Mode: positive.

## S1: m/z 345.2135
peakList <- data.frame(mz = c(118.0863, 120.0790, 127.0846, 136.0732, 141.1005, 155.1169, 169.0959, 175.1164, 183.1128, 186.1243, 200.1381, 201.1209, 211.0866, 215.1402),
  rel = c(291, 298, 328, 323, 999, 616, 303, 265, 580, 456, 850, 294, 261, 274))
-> Fragments with one fitting formula: 118.0863 C5H12NO2+. No formula scored well. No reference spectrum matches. It comes off at 144 s.

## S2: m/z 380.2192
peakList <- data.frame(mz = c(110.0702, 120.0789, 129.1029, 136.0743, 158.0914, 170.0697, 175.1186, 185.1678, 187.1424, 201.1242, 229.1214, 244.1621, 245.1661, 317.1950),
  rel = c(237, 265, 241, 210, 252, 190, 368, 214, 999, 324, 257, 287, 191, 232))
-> Fragments with one fitting formula: 158.0914 C6H12N3O2+, 110.0702 C5H8N3+. Possible markers: 110.0702 (histidine immonium). No formula scored well. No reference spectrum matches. It comes off at 115 s.

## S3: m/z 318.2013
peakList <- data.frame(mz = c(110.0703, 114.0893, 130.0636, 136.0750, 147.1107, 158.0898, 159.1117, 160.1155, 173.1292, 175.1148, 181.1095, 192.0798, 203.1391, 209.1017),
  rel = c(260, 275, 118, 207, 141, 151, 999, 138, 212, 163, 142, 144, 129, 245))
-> Fragments with one fitting formula: 110.0703 C5H8N3+. Possible markers: 110.0703 (histidine immonium). No formula scored well. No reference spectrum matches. It comes off at 146 s.

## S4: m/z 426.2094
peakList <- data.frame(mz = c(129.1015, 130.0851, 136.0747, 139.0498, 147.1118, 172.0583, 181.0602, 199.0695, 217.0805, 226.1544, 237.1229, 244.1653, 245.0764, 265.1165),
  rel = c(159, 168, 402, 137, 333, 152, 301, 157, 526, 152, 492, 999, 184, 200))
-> Fragments with one fitting formula: 147.1118 C6H15N2O2+. No formula scored well. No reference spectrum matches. It comes off at 127 s.

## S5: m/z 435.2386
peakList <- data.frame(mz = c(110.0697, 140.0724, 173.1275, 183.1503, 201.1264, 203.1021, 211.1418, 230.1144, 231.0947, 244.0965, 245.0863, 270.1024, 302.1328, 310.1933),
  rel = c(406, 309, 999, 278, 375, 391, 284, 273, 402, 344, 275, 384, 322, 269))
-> No formula scored well. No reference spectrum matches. It comes off at 96 s.

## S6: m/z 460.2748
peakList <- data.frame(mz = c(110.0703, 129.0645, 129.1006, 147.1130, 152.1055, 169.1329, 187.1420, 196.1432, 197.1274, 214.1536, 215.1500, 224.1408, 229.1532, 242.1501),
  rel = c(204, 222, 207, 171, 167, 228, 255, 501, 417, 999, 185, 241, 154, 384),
  label = c("C5H8N3+", "C5H9N2O2+", NA, "C6H15N2O2+", "C9H14NO+", "C9H17N2O+", NA, "C10H18N3O+", "C10H17N2O2+", "C10H20N3O2+", "C9H19N4O2+", "C13H20O3+•", "C11H21N2O3+", NA))
-> Likely formula C20H37N5O7 ([M+H]+, ion C20H38N5O7+). A better scan would help confirm this. Estimated probability 0.89. It comes off at 113 s.

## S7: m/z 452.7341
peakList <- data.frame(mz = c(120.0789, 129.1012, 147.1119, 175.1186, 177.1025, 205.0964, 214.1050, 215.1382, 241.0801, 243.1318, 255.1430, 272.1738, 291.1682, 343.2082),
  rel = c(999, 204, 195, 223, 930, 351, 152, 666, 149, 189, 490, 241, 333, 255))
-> Fragments with one fitting formula: 147.1119 C6H15N2O2+. No formula scored well. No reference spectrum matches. It comes off at 130 s.

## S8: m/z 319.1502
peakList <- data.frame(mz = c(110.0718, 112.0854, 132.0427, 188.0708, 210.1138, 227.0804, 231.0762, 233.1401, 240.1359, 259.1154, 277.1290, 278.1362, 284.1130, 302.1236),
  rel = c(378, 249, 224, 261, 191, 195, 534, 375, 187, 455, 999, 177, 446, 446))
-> Mass differences fit NH3 to 302.1236, H2O + NH3 to 284.1130. No formula scored well. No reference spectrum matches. It comes off at 109 s.

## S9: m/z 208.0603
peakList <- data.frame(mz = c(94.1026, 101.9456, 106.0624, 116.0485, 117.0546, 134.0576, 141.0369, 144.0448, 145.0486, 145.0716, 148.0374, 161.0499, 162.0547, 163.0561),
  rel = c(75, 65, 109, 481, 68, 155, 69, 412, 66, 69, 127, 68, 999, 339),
  label = c(NA, NA, NA, "C8H6N+ loss of C2H4O4", NA, NA, NA, "C9H6NO+ loss of CH2O2 + H2O", NA, NA, NA, NA, "C9H8NO2+ loss of CH2O2", NA))
-> Best ion formula, uncertain: C10H10NO4+. A better scan would help confirm this. Estimated probability 0.89. It comes off at 123 s.

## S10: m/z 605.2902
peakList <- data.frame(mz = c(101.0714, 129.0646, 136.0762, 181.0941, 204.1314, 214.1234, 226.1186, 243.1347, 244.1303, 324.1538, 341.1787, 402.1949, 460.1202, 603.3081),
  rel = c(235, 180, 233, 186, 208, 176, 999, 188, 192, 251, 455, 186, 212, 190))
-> Fragments with one fitting formula: 136.0762 C8H10NO+, 129.0646 C5H9N2O2+, 101.0714 C4H9N2O+. Possible markers: 136.0762 (tyrosine immonium). No formula scored well. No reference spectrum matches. It comes off at 101 s.

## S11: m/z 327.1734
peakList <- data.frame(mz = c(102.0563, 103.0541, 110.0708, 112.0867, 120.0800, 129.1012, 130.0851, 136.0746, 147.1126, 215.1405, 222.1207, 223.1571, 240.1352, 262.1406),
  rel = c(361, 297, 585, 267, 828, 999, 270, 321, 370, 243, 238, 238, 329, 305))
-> Fragments with one fitting formula: 103.0541 C8H7+. No formula scored well. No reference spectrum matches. It comes off at 142 s.

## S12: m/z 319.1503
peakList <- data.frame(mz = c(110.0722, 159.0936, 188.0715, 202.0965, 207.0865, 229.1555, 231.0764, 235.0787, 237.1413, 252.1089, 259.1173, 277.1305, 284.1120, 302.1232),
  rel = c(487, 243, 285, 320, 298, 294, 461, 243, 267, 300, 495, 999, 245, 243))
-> Mass differences fit NH3 to 302.1232, H2O + NH3 to 284.1120. No formula scored well. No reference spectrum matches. It comes off at 106 s.

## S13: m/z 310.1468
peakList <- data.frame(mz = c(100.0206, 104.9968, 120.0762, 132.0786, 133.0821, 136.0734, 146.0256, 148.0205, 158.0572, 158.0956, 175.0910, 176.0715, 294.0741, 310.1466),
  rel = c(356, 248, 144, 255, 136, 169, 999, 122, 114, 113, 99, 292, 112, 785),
  label = c("C4H6NS+", NA, NA, NA, NA, NA, "C5H8NO2S+", "C8H6NS+", NA, "C11H12N+", NA, NA, NA, "C16H24NO3S+ precursor"))
-> Best ion formula, uncertain: C16H24NO3S+. Estimated probability 0.54. It comes off at 136 s.

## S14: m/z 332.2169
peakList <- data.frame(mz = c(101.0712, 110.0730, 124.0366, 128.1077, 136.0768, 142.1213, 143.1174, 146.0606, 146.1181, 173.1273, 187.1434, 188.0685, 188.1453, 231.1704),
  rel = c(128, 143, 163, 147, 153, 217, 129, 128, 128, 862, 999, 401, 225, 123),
  label = c("C4H9N2O+", NA, NA, NA, NA, "C8H16NO+", "C7H15N2O+", NA, NA, "C8H17N2O2+", "C9H19N2O2+", NA, NA, "C11H23N2O3+"))
-> Likely formula C15H29N3O5 ([M+H]+, ion C15H30N3O5+). A better scan would help confirm this. Estimated probability 0.86. It comes off at 144 s.
Candidates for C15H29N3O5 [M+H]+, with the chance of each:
- Thr-Val-Ile, CCC(C)C(NC(=O)C(NC(=O)C(N)C(C)O)C(C)C)C(=O)O (0.15)
- Thr-Val-Leu, CC(C)CC(NC(=O)C(NC(=O)C(N)C(C)O)C(C)C)C(=O)O (0.14)
- none of these (0.71)

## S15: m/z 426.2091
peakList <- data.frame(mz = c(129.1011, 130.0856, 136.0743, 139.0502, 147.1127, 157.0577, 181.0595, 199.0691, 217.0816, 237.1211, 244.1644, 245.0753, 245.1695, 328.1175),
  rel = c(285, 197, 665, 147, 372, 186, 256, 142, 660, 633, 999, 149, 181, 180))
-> No formula scored well. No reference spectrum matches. It comes off at 122 s.

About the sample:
Source: Mus musculus
Mass spectrometer: maXis
Preparation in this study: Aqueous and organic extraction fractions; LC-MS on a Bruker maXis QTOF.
Sample: extract: aqueous
Title: Mouse dataset
Accession: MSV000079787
